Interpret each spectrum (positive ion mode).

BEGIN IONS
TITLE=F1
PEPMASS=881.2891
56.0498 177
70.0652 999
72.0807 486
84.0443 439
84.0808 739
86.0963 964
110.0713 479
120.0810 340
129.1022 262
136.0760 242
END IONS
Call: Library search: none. No formula scored well. Small ions: 136.0760 C8H10NO+, 129.1022 C6H13N2O+, 120.0810 C8H10N+, 110.0713 C5H8N3+, 86.0963 C5H12N+, 84.0808 C5H10N+, 84.0443 C4H6NO+, 72.0807 C4H10N+, 70.0652 C4H8N+, 56.0498 C3H6N+. Commonly read as 136.0760 (tyrosine immonium), 120.0810 (phenylalanine immonium), 110.0713 (histidine immonium), though other structures fit. It comes off at 5.1 min.

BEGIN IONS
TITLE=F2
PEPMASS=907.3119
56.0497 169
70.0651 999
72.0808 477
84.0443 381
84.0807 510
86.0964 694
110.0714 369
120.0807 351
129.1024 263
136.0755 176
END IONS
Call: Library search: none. No formula scored well. Small ions: 136.0755 C8H10NO+, 129.1024 C6H13N2O+, 120.0807 C8H10N+, 110.0714 C5H8N3+, 86.0964 C5H12N+, 84.0807 C5H10N+, 84.0443 C4H6NO+, 72.0808 C4H10N+, 70.0651 C4H8N+, 56.0497 C3H6N+. Commonly read as 136.0755 (tyrosine immonium), 120.0807 (phenylalanine immonium), 110.0714 (histidine immonium), though other structures fit. It comes off at 5.1 min.

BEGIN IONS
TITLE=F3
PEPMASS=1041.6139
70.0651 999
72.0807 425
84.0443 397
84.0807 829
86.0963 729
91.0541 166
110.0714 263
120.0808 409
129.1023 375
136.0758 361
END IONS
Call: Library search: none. No formula scored well. Small ions: 136.0758 C8H10NO+, 129.1023 C6H13N2O+, 120.0808 C8H10N+, 110.0714 C5H8N3+, 91.0541 C7H7+, 86.0963 C5H12N+, 84.0807 C5H10N+, 84.0443 C4H6NO+, 72.0807 C4H10N+, 70.0651 C4H8N+. Commonly read as 136.0758 (tyrosine immonium), 120.0808 (phenylalanine immonium), 110.0714 (histidine immonium), though other structures fit. It comes off at 5.1 min.

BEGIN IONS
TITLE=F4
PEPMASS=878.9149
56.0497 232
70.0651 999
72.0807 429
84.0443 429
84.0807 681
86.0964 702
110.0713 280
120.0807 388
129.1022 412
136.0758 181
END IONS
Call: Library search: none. No formula scored well. Small ions: 136.0758 C8H10NO+, 129.1022 C6H13N2O+, 120.0807 C8H10N+, 110.0713 C5H8N3+, 86.0964 C5H12N+, 84.0807 C5H10N+, 84.0443 C4H6NO+, 72.0807 C4H10N+, 70.0651 C4H8N+, 56.0497 C3H6N+. Commonly read as 136.0758 (tyrosine immonium), 120.0807 (phenylalanine immonium), 110.0713 (histidine immonium), though other structures fit. It comes off at 5.1 min.

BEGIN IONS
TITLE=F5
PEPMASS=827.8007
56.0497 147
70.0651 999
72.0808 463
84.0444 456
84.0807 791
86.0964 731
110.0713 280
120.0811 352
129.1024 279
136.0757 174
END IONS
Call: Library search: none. No formula scored well. Small ions: 136.0757 C8H10NO+, 129.1024 C6H13N2O+, 120.0811 C8H10N+, 110.0713 C5H8N3+, 86.0964 C5H12N+, 84.0807 C5H10N+, 84.0444 C4H6NO+, 72.0808 C4H10N+, 70.0651 C4H8N+, 56.0497 C3H6N+. Commonly read as 136.0757 (tyrosine immonium), 120.0811 (phenylalanine immonium), 110.0713 (histidine immonium), though other structures fit. It comes off at 5.1 min.

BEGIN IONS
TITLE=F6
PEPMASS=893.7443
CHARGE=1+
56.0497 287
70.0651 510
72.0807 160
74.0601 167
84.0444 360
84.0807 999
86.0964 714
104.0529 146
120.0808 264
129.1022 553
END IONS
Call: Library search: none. No formula scored well. Small ions: 129.1022 C6H13N2O+, 120.0808 C8H10N+, 86.0964 C5H12N+, 84.0807 C5H10N+, 84.0444 C4H6NO+, 74.0601 C3H8NO+, 72.0807 C4H10N+, 70.0651 C4H8N+, 56.0497 C3H6N+. Commonly read as 120.0808 (phenylalanine immonium), 86.0964 (leucine or isoleucine immonium), 84.0807 (lysine or pipecolate immonium), though other structures fit. It comes off at 5.4 min.

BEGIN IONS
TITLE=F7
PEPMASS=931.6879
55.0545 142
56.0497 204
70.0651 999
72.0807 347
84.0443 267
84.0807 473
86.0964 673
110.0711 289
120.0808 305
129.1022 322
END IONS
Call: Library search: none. No formula scored well. Small ions: 129.1022 C6H13N2O+, 120.0808 C8H10N+, 110.0711 C5H8N3+, 86.0964 C5H12N+, 84.0807 C5H10N+, 84.0443 C4H6NO+, 72.0807 C4H10N+, 70.0651 C4H8N+, 56.0497 C3H6N+, 55.0545 C4H7+. Commonly read as 120.0808 (phenylalanine immonium), 110.0711 (histidine immonium), 86.0964 (leucine or isoleucine immonium), though other structures fit. It comes off at 5.3 min.

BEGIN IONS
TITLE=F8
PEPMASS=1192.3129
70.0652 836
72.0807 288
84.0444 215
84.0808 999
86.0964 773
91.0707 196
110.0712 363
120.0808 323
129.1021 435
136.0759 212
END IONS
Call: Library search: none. No formula scored well. Small ions: 136.0759 C8H10NO+, 129.1021 C6H13N2O+, 120.0808 C8H10N+, 110.0712 C5H8N3+, 86.0964 C5H12N+, 84.0808 C5H10N+, 84.0444 C4H6NO+, 72.0807 C4H10N+, 70.0652 C4H8N+. Commonly read as 136.0759 (tyrosine immonium), 120.0808 (phenylalanine immonium), 110.0712 (histidine immonium), though other structures fit. It comes off at 5.2 min.

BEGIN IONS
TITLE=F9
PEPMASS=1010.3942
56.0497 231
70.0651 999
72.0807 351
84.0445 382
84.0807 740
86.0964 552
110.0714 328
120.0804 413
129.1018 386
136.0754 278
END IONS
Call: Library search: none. No formula scored well. Small ions: 136.0754 C8H10NO+, 129.1018 C6H13N2O+, 120.0804 C8H10N+, 110.0714 C5H8N3+, 86.0964 C5H12N+, 84.0807 C5H10N+, 84.0445 C4H6NO+, 72.0807 C4H10N+, 70.0651 C4H8N+, 56.0497 C3H6N+. Commonly read as 136.0754 (tyrosine immonium), 120.0804 (phenylalanine immonium), 110.0714 (histidine immonium), though other structures fit. It comes off at 5.3 min.

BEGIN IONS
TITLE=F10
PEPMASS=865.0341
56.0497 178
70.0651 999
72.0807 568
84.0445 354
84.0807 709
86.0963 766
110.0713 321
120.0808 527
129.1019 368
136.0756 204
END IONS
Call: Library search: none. No formula scored well. Small ions: 136.0756 C8H10NO+, 129.1019 C6H13N2O+, 120.0808 C8H10N+, 110.0713 C5H8N3+, 86.0963 C5H12N+, 84.0807 C5H10N+, 84.0445 C4H6NO+, 72.0807 C4H10N+, 70.0651 C4H8N+, 56.0497 C3H6N+. Commonly read as 136.0756 (tyrosine immonium), 120.0808 (phenylalanine immonium), 110.0713 (histidine immonium), though other structures fit. It comes off at 5.3 min.

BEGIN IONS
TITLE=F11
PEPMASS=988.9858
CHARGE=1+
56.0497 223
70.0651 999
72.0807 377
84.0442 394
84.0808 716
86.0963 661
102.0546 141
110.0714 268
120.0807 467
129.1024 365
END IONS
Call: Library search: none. No formula scored well. Small ions: 129.1024 C6H13N2O+, 120.0807 C8H10N+, 110.0714 C5H8N3+, 102.0546 C4H8NO2+, 86.0963 C5H12N+, 84.0808 C5H10N+, 84.0442 C4H6NO+, 72.0807 C4H10N+, 70.0651 C4H8N+, 56.0497 C3H6N+. Commonly read as 120.0807 (phenylalanine immonium), 110.0714 (histidine immonium), 86.0963 (leucine or isoleucine immonium), though other structures fit. It comes off at 5.3 min.

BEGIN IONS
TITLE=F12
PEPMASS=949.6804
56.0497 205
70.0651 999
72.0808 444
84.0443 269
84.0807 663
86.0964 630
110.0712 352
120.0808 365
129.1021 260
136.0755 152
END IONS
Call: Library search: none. No formula scored well. Small ions: 136.0755 C8H10NO+, 129.1021 C6H13N2O+, 120.0808 C8H10N+, 110.0712 C5H8N3+, 86.0964 C5H12N+, 84.0807 C5H10N+, 84.0443 C4H6NO+, 72.0808 C4H10N+, 70.0651 C4H8N+, 56.0497 C3H6N+. Commonly read as 136.0755 (tyrosine immonium), 120.0808 (phenylalanine immonium), 110.0712 (histidine immonium), though other structures fit. It comes off at 5.1 min.

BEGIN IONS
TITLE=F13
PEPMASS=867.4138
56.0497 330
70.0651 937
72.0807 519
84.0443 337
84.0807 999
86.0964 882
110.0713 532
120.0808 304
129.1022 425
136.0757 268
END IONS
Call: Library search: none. No formula scored well. Small ions: 136.0757 C8H10NO+, 129.1022 C6H13N2O+, 120.0808 C8H10N+, 110.0713 C5H8N3+, 86.0964 C5H12N+, 84.0807 C5H10N+, 84.0443 C4H6NO+, 72.0807 C4H10N+, 70.0651 C4H8N+, 56.0497 C3H6N+. Commonly read as 136.0757 (tyrosine immonium), 120.0808 (phenylalanine immonium), 110.0713 (histidine immonium), though other structures fit. It comes off at 5.2 min.

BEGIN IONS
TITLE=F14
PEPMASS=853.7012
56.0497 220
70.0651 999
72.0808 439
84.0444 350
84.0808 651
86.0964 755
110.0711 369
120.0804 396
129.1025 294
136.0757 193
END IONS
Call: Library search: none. No formula scored well. Small ions: 136.0757 C8H10NO+, 129.1025 C6H13N2O+, 120.0804 C8H10N+, 110.0711 C5H8N3+, 86.0964 C5H12N+, 84.0808 C5H10N+, 84.0444 C4H6NO+, 72.0808 C4H10N+, 70.0651 C4H8N+, 56.0497 C3H6N+. Commonly read as 136.0757 (tyrosine immonium), 120.0804 (phenylalanine immonium), 110.0711 (histidine immonium), though other structures fit. It comes off at 5.1 min.

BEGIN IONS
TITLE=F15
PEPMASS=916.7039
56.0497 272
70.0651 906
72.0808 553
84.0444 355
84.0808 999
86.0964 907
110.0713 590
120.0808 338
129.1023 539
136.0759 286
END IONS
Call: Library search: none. No formula scored well. Small ions: 136.0759 C8H10NO+, 129.1023 C6H13N2O+, 120.0808 C8H10N+, 110.0713 C5H8N3+, 86.0964 C5H12N+, 84.0808 C5H10N+, 84.0444 C4H6NO+, 72.0808 C4H10N+, 70.0651 C4H8N+, 56.0497 C3H6N+. Commonly read as 136.0759 (tyrosine immonium), 120.0808 (phenylalanine immonium), 110.0713 (histidine immonium), though other structures fit. It comes off at 5.2 min.

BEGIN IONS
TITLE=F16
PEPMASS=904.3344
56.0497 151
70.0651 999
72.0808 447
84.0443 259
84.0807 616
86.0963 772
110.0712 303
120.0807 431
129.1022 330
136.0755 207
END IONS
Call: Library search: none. No formula scored well. Small ions: 136.0755 C8H10NO+, 129.1022 C6H13N2O+, 120.0807 C8H10N+, 110.0712 C5H8N3+, 86.0963 C5H12N+, 84.0807 C5H10N+, 84.0443 C4H6NO+, 72.0808 C4H10N+, 70.0651 C4H8N+, 56.0497 C3H6N+. Commonly read as 136.0755 (tyrosine immonium), 120.0807 (phenylalanine immonium), 110.0712 (histidine immonium), though other structures fit. It comes off at 5.3 min.

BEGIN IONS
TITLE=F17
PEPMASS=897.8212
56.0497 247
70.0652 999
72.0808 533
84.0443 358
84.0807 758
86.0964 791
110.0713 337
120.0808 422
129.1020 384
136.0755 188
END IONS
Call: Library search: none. No formula scored well. Small ions: 136.0755 C8H10NO+, 129.1020 C6H13N2O+, 120.0808 C8H10N+, 110.0713 C5H8N3+, 86.0964 C5H12N+, 84.0807 C5H10N+, 84.0443 C4H6NO+, 72.0808 C4H10N+, 70.0652 C4H8N+, 56.0497 C3H6N+. Commonly read as 136.0755 (tyrosine immonium), 120.0808 (phenylalanine immonium), 110.0713 (histidine immonium), though other structures fit. It comes off at 5.2 min.

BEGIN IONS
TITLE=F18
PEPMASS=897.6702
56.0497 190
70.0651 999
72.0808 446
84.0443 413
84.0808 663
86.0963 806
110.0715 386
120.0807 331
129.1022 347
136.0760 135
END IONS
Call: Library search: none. No formula scored well. Small ions: 136.0760 C8H10NO+, 129.1022 C6H13N2O+, 120.0807 C8H10N+, 110.0715 C5H8N3+, 86.0963 C5H12N+, 84.0808 C5H10N+, 84.0443 C4H6NO+, 72.0808 C4H10N+, 70.0651 C4H8N+, 56.0497 C3H6N+. Commonly read as 120.0807 (phenylalanine immonium), 110.0715 (histidine immonium), 86.0963 (leucine or isoleucine immonium), though other structures fit. It comes off at 5.2 min.

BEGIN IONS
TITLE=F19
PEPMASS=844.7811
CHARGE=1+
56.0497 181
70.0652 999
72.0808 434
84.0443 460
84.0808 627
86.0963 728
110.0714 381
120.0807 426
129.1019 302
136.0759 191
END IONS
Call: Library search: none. No formula scored well. Small ions: 136.0759 C8H10NO+, 129.1019 C6H13N2O+, 120.0807 C8H10N+, 110.0714 C5H8N3+, 86.0963 C5H12N+, 84.0808 C5H10N+, 84.0443 C4H6NO+, 72.0808 C4H10N+, 70.0652 C4H8N+, 56.0497 C3H6N+. Commonly read as 136.0759 (tyrosine immonium), 120.0807 (phenylalanine immonium), 110.0714 (histidine immonium), though other structures fit. It comes off at 5.0 min.

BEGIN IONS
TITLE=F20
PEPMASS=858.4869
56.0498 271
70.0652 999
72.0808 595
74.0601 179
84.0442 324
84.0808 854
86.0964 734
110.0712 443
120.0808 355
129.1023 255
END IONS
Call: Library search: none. No formula scored well. Small ions: 129.1023 C6H13N2O+, 120.0808 C8H10N+, 110.0712 C5H8N3+, 86.0964 C5H12N+, 84.0808 C5H10N+, 84.0442 C4H6NO+, 74.0601 C3H8NO+, 72.0808 C4H10N+, 70.0652 C4H8N+, 56.0498 C3H6N+. Commonly read as 120.0808 (phenylalanine immonium), 110.0712 (histidine immonium), 86.0964 (leucine or isoleucine immonium), though other structures fit. It comes off at 5.2 min.

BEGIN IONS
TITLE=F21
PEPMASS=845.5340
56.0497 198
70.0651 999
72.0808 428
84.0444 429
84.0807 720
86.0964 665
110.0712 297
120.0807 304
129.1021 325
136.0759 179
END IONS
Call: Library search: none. No formula scored well. Small ions: 136.0759 C8H10NO+, 129.1021 C6H13N2O+, 120.0807 C8H10N+, 110.0712 C5H8N3+, 86.0964 C5H12N+, 84.0807 C5H10N+, 84.0444 C4H6NO+, 72.0808 C4H10N+, 70.0651 C4H8N+, 56.0497 C3H6N+. Commonly read as 136.0759 (tyrosine immonium), 120.0807 (phenylalanine immonium), 110.0712 (histidine immonium), though other structures fit. It comes off at 5.1 min.

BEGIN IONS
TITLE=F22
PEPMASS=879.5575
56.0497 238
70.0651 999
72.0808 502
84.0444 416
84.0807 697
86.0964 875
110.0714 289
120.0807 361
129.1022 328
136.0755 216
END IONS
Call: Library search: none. No formula scored well. Small ions: 136.0755 C8H10NO+, 129.1022 C6H13N2O+, 120.0807 C8H10N+, 110.0714 C5H8N3+, 86.0964 C5H12N+, 84.0807 C5H10N+, 84.0444 C4H6NO+, 72.0808 C4H10N+, 70.0651 C4H8N+, 56.0497 C3H6N+. Commonly read as 136.0755 (tyrosine immonium), 120.0807 (phenylalanine immonium), 110.0714 (histidine immonium), though other structures fit. It comes off at 5.1 min.

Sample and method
Organism or sample type: Mus musculus
Mass spectrometer: Q Exactive
Study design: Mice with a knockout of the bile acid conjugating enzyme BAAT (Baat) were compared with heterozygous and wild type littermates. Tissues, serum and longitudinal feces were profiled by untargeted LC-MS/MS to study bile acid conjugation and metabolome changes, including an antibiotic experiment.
Material: ileum
Extract: 70% methanol
Data set: BAAT knockout mouse metabolome
